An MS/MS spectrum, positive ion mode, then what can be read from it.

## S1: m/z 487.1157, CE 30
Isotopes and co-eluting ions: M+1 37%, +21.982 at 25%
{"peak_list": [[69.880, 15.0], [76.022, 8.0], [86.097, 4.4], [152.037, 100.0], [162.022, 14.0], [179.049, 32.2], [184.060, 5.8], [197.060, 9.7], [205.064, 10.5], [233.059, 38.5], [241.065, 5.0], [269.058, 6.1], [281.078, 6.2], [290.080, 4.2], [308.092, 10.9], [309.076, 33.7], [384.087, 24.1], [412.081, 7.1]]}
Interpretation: Ranked ion formulas (unconfirmed): C23H23N2O8S+ 0.47. RT 2.6 min.

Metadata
Organism: Homo sapiens
MS platform: Agilent 6545 QTOF
Material: breast cancer cells
Extract: 80% methanol
Genotype: control (empty vector)
Strain: MDA-MB-231
This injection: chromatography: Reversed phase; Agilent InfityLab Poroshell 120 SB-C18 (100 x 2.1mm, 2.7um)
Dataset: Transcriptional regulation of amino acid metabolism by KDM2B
